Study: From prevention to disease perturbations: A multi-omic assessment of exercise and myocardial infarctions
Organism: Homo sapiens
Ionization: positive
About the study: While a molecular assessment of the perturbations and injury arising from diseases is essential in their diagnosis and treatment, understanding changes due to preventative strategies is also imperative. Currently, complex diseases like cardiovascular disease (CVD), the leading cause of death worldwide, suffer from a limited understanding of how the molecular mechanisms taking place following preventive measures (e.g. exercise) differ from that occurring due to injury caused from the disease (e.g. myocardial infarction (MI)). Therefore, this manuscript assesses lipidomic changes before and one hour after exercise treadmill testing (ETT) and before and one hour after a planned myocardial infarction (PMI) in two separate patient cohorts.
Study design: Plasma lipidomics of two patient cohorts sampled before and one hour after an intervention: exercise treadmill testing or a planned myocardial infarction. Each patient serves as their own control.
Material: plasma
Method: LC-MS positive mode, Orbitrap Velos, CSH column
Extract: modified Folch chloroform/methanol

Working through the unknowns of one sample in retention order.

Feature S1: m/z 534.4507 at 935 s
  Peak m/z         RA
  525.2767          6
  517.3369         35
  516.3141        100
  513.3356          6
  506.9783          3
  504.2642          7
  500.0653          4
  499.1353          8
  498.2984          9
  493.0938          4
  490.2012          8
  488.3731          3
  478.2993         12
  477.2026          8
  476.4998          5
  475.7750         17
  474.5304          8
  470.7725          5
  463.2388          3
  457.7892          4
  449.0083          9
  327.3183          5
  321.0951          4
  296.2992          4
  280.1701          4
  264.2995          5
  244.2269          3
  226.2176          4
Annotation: Best ion formula, uncertain: C33H60NO4+. A better scan would help confirm this. Much of the strong signal is not assigned to this ion.

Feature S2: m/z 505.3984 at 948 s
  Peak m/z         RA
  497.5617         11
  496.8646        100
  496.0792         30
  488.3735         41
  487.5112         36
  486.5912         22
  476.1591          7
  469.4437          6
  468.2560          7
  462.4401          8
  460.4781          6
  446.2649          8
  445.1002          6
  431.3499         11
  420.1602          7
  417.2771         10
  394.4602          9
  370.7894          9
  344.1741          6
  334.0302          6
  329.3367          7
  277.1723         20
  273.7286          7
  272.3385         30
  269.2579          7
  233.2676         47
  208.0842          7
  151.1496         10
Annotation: Reads as siloxane background ion. A better scan would help confirm this. Confidence 0.93.

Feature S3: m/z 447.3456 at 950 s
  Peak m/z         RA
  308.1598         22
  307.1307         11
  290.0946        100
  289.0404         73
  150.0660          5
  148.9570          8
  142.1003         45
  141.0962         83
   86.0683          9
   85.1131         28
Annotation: Best ion formula, uncertain: C28H47O4+. A better scan would help confirm this. Much of the strong signal is not assigned to this ion.

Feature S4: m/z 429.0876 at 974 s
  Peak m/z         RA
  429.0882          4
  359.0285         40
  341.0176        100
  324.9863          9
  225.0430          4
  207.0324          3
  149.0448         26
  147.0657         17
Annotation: Reads as siloxane background ion. Confidence 0.95.

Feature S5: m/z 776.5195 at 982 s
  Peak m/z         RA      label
  776.5132          4 precursor
  717.4459         16 C39H67NaO8P+
  593.4538        100
  571.4720         17 C37H63O4+
  489.2377          4
  285.2422          8 C17H33O3+
  186.0775          6
  185.0768         16
  184.0732         67
  146.9817         40 C2H5NaO4P+
  124.9998          2
Annotation: A weak lead: PC 34:4, C42H76NO8P, [M+Na]+. Confidence 0.53.

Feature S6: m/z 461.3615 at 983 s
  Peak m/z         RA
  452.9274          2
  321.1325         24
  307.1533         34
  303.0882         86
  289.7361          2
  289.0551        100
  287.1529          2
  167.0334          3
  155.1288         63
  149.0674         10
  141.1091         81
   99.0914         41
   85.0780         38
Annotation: The ion is C29H49O4+. A better scan would help confirm this. Much of the strong signal is not assigned to this ion.

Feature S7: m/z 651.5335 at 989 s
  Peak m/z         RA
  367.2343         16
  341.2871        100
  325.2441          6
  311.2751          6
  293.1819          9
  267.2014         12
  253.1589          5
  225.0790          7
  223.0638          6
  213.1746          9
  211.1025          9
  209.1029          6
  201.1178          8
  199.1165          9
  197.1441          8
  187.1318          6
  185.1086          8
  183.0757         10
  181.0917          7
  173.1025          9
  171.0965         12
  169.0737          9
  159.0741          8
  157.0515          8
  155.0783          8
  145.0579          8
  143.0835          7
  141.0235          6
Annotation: The ion is C43H71O4+. A better scan would help confirm this.

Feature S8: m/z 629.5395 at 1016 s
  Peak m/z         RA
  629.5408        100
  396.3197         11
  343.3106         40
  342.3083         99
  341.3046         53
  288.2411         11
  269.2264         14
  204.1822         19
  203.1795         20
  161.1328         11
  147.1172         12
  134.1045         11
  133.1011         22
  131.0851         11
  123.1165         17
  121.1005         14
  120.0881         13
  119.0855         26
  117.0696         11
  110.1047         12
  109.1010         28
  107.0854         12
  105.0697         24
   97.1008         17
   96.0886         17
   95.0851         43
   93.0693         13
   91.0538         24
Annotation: Best ion formula, uncertain: C41H71O4+. Likely class: Glycerolipids. The selected precursor is its M+2 isotope peak. Confidence 0.84.

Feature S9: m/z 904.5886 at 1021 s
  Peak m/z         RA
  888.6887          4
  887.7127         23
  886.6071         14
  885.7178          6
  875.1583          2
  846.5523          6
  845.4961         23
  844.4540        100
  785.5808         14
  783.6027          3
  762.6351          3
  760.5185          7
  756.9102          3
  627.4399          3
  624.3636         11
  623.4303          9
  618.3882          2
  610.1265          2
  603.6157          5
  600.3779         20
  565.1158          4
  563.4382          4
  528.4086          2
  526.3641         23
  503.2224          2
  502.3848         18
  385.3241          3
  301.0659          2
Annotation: Best ion formula, uncertain: C47H87NO13P+.

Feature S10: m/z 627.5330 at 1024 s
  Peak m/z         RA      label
  627.5339         40 precursor
  395.3145         10 C24H43O4+
  341.3046        100 C21H41O3+
  269.2260          7  C20H29+
  267.2679          6 C18H35O+
  203.1794         20  C15H23+
  185.1326          4
  175.1477          4  C13H19+
  171.1163          5  C13H15+
  161.1322          6  C12H17+
  157.1008          6  C12H13+
  147.1166          9  C11H15+
  145.1009          6  C11H13+
  137.1322          6  C10H17+
  133.1010         18  C10H13+
  131.0854         10  C10H11+
  123.1167         11   C9H15+
  121.1010          9   C9H13+
  119.0854         24   C9H11+
  117.0697          7    C9H9+
  111.1165          5   C8H15+
  109.1010         18   C8H13+
  107.0854          8   C8H11+
  105.0696         17    C8H9+
   97.1008         11   C7H13+
   95.0852         33   C7H11+
   93.0694         12    C7H9+
   91.0538         18    C7H7+
Annotation: Best ion formula, uncertain: C41H71O4+.

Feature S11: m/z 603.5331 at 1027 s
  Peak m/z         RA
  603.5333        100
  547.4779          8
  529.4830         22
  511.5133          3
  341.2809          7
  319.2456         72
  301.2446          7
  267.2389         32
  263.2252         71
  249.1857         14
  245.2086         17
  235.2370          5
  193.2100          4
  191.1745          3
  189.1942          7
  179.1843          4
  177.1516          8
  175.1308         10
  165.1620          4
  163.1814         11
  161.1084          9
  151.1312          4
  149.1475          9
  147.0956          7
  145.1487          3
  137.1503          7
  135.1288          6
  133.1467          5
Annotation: Best ion formula, uncertain: C39H71O4+. A better scan would help confirm this. Much of the strong signal is not assigned to this ion.

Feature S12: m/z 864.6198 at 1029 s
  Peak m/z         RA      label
  847.6402          2
  846.6019          7
  828.7668          2
  807.1860          3
  806.5551        100
  805.4266          7
  804.5623         20 C43H82NO10S+
  802.5662          3
  779.6367          2
  608.2906          4
  604.4921         27
  603.7186          7
  526.3937          3
  525.3029          4
  524.3385          9
  478.3961          5
Annotation: Best ion formula, uncertain: C46H90NO11S+. A better scan would help confirm this. Confidence 0.74.

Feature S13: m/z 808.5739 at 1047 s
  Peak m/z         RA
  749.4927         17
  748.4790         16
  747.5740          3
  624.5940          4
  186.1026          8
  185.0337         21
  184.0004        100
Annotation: A weak lead: PC 38:6, C46H80NO8P, [M+H]+. The selected precursor is its M+2 isotope peak. Confidence 0.64.

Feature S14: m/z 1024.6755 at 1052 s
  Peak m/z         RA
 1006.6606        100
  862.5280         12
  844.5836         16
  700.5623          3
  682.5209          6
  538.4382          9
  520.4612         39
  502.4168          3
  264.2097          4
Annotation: Best ion formula, uncertain: C52H98NO18+. A better scan would help confirm this.

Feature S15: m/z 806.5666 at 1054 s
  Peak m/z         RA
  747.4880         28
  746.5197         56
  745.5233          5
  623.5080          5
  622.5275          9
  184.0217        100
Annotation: Best ion formula, uncertain: C46H81NO8P+. A better scan would help confirm this.

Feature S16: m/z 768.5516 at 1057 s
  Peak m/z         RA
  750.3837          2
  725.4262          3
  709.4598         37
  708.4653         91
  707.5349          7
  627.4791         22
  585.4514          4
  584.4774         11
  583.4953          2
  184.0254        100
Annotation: Best ion formula, uncertain: C43H79NO8P+. A better scan would help confirm this.

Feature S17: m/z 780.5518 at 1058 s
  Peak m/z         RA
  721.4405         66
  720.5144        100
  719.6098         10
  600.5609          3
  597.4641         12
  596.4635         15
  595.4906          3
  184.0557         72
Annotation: Best ion formula, uncertain: C44H79NO8P+. Much of the strong signal is not assigned to this ion.

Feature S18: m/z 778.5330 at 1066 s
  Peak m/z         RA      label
  778.5352          6 precursor
  719.4617         20 C39H69NaO8P+
  596.4750          5
  595.4698        100
  573.4874         28 C37H65O4+
  463.2219          5 C23H37NaO6P+
  441.2382          2
  313.2737          5 C19H37O3+
  184.0734         15
  146.9818         58 C2H5NaO4P+
Annotation: Best ion formula, uncertain: C42H78NNaO8P+. Likely class: Glycerophospholipids. Confidence 0.51.

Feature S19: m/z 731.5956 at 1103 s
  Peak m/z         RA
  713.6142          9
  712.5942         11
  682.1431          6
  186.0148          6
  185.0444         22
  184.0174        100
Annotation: Best ion formula, uncertain: C41H82N2O6P+. The selected precursor is its M+2 isotope peak.
